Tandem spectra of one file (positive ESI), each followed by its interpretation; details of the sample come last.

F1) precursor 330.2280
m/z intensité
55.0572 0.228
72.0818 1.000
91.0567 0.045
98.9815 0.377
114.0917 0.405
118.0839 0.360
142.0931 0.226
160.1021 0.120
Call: Ion C17H32NO5+, likely [M+H]+ of C17H31NO5; structure open. Estimated probability 0.74. It comes off at 22.0 min.
Structure candidates for C17H31NO5 [M+H]+, most likely first: 12-[(1-carboxy-2-methylpropyl)amino]-12-oxododecanoic acid, CC(C)C(NC(=O)CCCCCCCCCCC(=O)O)C(=O)O (in silico): 0.19 | something else: 0.81
Fragment ions: 72.0818: C4H10N+ | 114.0917: C6H12NO+

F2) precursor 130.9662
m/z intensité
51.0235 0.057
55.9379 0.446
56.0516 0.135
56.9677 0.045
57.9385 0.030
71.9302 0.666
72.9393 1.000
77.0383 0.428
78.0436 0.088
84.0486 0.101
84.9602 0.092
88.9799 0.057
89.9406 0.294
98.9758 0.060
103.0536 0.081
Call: Likely inorganic or metal-containing ion. Estimated probability 0.80. It comes off at 22.0 min.

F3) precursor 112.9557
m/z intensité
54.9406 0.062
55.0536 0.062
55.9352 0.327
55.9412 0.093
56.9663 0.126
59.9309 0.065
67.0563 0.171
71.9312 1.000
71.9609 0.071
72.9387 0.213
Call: Likely inorganic or metal-containing ion. Estimated probability 0.80. It comes off at 22.1 min.

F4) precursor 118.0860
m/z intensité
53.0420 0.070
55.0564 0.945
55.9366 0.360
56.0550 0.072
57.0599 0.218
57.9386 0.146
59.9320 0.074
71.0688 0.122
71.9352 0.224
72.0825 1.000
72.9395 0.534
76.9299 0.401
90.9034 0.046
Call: Ion formula C5H12NO2+; adduct and structure open. Much of the strong signal is not assigned to this ion. It comes off at 22.1 min.

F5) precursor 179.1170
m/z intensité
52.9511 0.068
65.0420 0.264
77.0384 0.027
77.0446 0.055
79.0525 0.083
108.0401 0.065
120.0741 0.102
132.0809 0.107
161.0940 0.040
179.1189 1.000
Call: By mass alone: 132.0809 C9H10N+, 77.0384 C6H5+. No confident formula. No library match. It comes off at 22.1 min.

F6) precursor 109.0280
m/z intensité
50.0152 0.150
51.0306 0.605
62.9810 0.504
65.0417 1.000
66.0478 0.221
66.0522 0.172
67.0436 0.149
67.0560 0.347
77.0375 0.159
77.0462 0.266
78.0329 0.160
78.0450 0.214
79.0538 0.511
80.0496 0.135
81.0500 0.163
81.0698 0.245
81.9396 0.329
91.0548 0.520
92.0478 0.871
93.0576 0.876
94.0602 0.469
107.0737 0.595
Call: No confident formula. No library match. It comes off at 22.2 min.

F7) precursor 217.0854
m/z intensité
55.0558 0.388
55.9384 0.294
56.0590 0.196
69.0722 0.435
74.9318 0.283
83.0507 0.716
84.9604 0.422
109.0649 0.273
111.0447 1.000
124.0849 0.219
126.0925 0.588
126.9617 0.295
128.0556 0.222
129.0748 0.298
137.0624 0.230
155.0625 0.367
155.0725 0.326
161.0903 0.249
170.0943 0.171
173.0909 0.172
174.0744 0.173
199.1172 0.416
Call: Best ion formula, uncertain: C13H13O3+. Much of the strong signal is not assigned to this ion. It comes off at 22.2 min.

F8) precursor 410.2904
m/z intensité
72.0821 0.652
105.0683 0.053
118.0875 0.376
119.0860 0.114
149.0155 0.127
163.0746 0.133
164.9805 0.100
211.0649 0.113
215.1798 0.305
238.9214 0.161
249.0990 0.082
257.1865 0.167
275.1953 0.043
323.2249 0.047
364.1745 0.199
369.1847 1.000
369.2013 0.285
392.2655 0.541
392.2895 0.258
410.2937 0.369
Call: By mass alone: 119.0860 C9H11+, 118.0875 C5H12NO2+, 72.0821 C4H10N+. No confident formula. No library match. It comes off at 22.2 min.

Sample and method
Source given for the study: vinegar
Mass spectrometer: Agilent 5977B,  TripleTOF5600
Run details: material: commercial vinegar
Data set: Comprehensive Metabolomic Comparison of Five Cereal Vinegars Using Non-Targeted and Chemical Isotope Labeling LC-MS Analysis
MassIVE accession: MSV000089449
